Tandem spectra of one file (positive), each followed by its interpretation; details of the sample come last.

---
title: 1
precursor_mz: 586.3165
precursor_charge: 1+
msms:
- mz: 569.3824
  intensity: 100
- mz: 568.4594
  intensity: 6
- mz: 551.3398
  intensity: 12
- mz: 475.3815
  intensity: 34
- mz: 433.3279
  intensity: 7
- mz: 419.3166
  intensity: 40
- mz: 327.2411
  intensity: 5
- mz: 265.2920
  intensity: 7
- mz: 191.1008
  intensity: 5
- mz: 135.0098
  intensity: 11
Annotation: The ion is C36H44NO6+. This scan alone may not settle the call. Much of the strong signal is not assigned to this ion. tR 13.8 min.

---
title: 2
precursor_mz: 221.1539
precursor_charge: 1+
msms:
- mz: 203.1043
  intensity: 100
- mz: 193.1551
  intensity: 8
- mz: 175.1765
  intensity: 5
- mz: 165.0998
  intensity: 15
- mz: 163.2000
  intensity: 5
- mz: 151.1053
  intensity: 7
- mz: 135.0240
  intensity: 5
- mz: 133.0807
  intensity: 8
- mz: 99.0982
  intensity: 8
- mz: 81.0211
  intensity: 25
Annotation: Best ion formula, uncertain: C14H21O2+. This scan alone may not settle the call. Much of the strong signal is not assigned to this ion. tR 13.9 min.

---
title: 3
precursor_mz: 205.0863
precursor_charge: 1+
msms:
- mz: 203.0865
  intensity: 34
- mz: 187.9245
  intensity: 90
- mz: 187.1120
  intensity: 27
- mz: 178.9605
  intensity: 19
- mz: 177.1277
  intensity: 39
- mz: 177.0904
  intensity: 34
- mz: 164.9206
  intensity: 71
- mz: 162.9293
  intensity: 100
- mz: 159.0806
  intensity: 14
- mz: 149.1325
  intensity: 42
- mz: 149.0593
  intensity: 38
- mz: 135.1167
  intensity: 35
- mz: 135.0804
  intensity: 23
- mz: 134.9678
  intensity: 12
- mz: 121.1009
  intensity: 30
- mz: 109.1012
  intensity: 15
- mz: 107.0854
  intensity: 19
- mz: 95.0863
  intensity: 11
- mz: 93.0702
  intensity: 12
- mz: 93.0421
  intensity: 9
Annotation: Reads as inorganic or metal-containing ion. This scan alone may not settle the call. tR 13.9 min.

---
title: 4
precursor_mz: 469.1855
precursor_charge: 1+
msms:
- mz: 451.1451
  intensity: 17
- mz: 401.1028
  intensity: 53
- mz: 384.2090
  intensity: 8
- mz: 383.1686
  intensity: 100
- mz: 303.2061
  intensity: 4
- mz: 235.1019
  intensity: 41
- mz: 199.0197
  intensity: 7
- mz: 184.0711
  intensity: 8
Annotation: Best ion formula, uncertain: C26H29O8+. This scan alone may not settle the call. tR 14.0 min.

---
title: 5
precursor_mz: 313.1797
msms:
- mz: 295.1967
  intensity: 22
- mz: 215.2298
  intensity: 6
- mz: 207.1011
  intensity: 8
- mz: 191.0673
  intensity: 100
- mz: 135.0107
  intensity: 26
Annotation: The ion is C20H25O3+. This scan alone may not settle the call. Much of the strong signal is not assigned to this ion. tR 14.0 min.

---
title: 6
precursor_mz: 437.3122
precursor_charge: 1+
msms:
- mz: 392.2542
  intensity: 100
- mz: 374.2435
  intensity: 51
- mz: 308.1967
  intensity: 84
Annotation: Best ion formula, uncertain: C23H41N4O4+. tR 14.1 min.
Fragment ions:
392.2542: C21H34N3O4+ (C2H7N lost)
374.2435: C21H32N3O3+ (C2H9NO lost)
308.1967: C16H26N3O3+ (C7H15NO lost)

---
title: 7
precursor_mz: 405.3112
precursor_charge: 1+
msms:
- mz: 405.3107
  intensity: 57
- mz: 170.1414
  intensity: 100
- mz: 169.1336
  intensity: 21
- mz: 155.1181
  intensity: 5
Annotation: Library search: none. Tentative formulas, best first: C24H41N2O3+ 0.87. The first would be C24H40N2O3 as [M+H]+. Under C24H41N2O3+: peaks explained: 169.1336 C9H17N2O+, 155.1181 C8H15N2O+. tR 14.2 min.

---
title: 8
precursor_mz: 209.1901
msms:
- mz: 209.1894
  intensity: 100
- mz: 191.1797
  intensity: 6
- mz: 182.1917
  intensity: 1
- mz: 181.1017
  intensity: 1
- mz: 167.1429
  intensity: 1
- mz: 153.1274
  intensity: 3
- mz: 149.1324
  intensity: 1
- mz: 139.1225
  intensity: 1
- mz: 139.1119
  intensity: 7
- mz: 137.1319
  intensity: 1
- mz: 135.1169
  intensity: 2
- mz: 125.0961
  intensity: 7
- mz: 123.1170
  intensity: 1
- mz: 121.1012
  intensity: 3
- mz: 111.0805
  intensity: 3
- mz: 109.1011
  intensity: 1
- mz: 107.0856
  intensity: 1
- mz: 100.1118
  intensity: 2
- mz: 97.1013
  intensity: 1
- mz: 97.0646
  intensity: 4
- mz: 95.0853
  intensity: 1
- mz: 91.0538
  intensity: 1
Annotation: Ion C14H25O+, likely [M+H]+ of C14H24O; structure open. tR 14.2 min.
Fragment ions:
209.1894: C14H25O+ precursor
191.1797: C14H23+ (H2O lost)
167.1429: C11H19O+ (C3H6 lost)
153.1274: C10H17O+ (C4H8 lost)
149.1324: C11H17+ (C3H8O lost)
139.1119: C9H15O+ (C5H10 lost)
137.1319: C10H17+ (C4H8O lost)
135.1169: C10H15+ (C4H10O lost)
125.0961: C8H13O+ (C6H12 lost)
123.1170: C9H15+ (C5H10O lost)
121.1012: C9H13+ (C5H12O lost)
111.0805: C7H11O+ (C7H14 lost)
109.1011: C8H13+ (C6H12O lost)
107.0856: C8H11+ (C6H14O lost)
97.1013: C7H13+ (C7H12O lost)
97.0646: C6H9O+ (C8H16 lost)
95.0853: C7H11+ (C7H14O lost)
91.0538: C7H7+ (C7H18O lost)

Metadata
Sample origin: Homo sapiens
MS platform: LTQ Orbitrap Velos
Study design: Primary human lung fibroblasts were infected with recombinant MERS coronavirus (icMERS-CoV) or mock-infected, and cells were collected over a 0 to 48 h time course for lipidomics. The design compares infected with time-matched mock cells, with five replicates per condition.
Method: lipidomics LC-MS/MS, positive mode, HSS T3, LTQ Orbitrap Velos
Time: 36 h
Treatment: mock infection (no virus)
Material: primary lung fibroblasts
Study: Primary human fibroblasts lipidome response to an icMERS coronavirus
